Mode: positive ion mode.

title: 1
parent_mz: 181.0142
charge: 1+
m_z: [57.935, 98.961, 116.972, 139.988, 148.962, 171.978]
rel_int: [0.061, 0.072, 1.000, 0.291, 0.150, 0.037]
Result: Reads as inorganic or metal-containing ion. (p = 0.80). Retention 4.1 min.

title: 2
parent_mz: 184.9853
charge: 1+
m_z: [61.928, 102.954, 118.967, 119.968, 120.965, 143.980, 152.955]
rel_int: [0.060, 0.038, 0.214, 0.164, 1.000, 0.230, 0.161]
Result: Reads as inorganic or metal-containing ion. (p = 0.80). Retention 3.6 min.

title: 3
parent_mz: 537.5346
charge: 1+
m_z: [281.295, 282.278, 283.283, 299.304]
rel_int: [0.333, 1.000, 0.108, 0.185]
ann: ["C18H37N2+", "C18H36NO+", null, null]
Result: Tentatively N-[2-(hexadecanoylamino)ethyl]hexadecanamide, CCCCCCCCCCCCCCCC(=O)NCCNC(=O)CCCCCCCCCCCCCCC or a related isomer (C34H68N2O2, [M+H]+). Class: Fatty Acyls. This scan alone may not settle the call. (p = 0.68). Retention 3.7 min.
Chance of each structure for C34H68N2O2 [M+H]+: N-[2-(hexadecanoylamino)ethyl]hexadecanamide, CCCCCCCCCCCCCCCC(=O)NCCNC(=O)CCCCCCCCCCCCCCC (0.68) | 2-hexyl-N-[2-(2-hexyldecanoylamino)ethyl]decanamide, CCCCCCCCC(CCCCCC)C(=O)NCCNC(=O)C(CCCCCC)CCCCCCCC (0.04) | something else (0.28)

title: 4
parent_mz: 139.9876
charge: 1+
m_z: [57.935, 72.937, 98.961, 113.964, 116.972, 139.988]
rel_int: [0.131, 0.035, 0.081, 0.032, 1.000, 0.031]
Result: Reads as inorganic or metal-containing ion. (p = 0.80). Retention 4.0 min.

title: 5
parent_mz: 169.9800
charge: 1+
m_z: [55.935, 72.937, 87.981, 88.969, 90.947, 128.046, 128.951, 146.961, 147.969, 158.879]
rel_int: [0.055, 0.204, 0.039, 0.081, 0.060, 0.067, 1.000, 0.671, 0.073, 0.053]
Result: Reads as inorganic or metal-containing ion. (p = 0.80). Retention 4.1 min.

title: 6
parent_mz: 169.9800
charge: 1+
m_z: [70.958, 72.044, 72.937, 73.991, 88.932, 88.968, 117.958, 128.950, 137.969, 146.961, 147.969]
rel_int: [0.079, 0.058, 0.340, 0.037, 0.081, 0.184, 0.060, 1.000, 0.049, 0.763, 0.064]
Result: Reads as inorganic or metal-containing ion. (p = 0.80). Retention 3.6 min.

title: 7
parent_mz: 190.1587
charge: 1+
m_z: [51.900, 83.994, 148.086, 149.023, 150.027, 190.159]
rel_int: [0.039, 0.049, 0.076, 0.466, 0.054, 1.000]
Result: Ion formula probably C13H20N+. This scan alone may not settle the call. Retention 3.4 min.

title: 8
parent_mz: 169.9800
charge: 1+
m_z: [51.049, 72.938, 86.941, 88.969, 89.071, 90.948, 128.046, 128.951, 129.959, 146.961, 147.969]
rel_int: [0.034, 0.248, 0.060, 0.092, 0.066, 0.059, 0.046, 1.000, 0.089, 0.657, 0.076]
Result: Reads as inorganic or metal-containing ion. (p = 0.80). Retention 3.7 min.

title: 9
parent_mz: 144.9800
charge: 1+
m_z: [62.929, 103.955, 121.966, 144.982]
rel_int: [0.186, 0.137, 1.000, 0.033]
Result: Reads as inorganic or metal-containing ion. This scan alone may not settle the call. (p = 0.78). Retention 3.3 min.

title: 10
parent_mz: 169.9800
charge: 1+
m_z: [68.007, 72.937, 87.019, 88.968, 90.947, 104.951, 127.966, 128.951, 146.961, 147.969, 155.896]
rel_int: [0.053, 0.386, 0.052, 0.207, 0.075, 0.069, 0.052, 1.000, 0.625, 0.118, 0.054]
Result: Reads as inorganic or metal-containing ion. (p = 0.80). Retention 3.9 min.

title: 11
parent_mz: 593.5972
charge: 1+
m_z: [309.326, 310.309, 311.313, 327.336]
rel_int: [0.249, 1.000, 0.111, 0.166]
ann: ["C20H41N2+", "C20H40NO+", null, "C20H43N2O+"]
Result: Tentatively CCCCCCCCCCCCCCCCCC(=O)NCCNC(=O)CCCCCCCCCCCCCCCCC or a related isomer (C38H76N2O2, [M+H]+). Class: Fatty Acyls. (p = 0.52). Retention 3.4 min.
Chance of each structure for C38H76N2O2 [M+H]+: CCCCCCCCCCCCCCCCCC(=O)NCCNC(=O)CCCCCCCCCCCCCCCCC (0.49) | something else (0.51)

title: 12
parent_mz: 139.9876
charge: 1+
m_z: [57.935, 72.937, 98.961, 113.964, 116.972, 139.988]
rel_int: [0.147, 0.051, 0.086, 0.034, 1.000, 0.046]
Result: Reads as inorganic or metal-containing ion. (p = 0.80). Retention 3.6 min.

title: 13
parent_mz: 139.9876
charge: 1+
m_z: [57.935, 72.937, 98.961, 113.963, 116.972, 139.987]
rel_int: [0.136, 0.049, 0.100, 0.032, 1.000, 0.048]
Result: Reads as inorganic or metal-containing ion. (p = 0.80). Retention 3.5 min.

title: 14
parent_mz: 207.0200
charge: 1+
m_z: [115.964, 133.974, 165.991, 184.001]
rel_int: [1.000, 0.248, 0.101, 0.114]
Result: Reads as inorganic or metal-containing ion. This scan alone may not settle the call. (p = 0.78). Retention 3.8 min.

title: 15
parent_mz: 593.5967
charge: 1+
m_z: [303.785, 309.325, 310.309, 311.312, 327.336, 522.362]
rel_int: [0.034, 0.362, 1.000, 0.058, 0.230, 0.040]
ann: [null, "C20H41N2+", "C20H40NO+", null, "C20H43N2O+", null]
Result: Tentatively CCCCCCCCCCCCCCCCCC(=O)NCCNC(=O)CCCCCCCCCCCCCCCCC or a related isomer (C38H76N2O2, [M+H]+). Class: Fatty Acyls. (p = 0.52). Retention 4.1 min.
Chance of each structure for C38H76N2O2 [M+H]+: CCCCCCCCCCCCCCCCCC(=O)NCCNC(=O)CCCCCCCCCCCCCCCCC (0.49) | something else (0.51)

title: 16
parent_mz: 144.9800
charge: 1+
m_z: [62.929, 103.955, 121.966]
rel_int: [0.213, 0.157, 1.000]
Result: Reads as inorganic or metal-containing ion. This scan alone may not settle the call. (p = 0.78). Retention 3.7 min.

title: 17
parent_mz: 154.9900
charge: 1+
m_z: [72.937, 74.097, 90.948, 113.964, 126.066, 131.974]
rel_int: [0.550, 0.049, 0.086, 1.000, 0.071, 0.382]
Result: Reads as inorganic or metal-containing ion. (p = 0.80). Retention 3.4 min.

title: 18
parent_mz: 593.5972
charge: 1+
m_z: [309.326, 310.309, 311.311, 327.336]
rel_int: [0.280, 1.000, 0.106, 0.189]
ann: ["C20H41N2+", "C20H40NO+", null, "C20H43N2O+"]
Result: Tentatively CCCCCCCCCCCCCCCCCC(=O)NCCNC(=O)CCCCCCCCCCCCCCCCC or a related isomer (C38H76N2O2, [M+H]+). Class: Fatty Acyls. (p = 0.52). Retention 3.7 min.
Chance of each structure for C38H76N2O2 [M+H]+: CCCCCCCCCCCCCCCCCC(=O)NCCNC(=O)CCCCCCCCCCCCCCCCC (0.49) | something else (0.51)

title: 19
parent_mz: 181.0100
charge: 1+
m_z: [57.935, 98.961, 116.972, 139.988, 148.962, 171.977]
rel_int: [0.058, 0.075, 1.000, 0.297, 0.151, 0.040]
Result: Reads as inorganic or metal-containing ion. (p = 0.80). Retention 3.8 min.

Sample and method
Mass spectrometer: Q Exactive
Run type: blank
Method: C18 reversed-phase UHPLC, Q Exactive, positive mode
Dataset: SEED - Rat Cecum
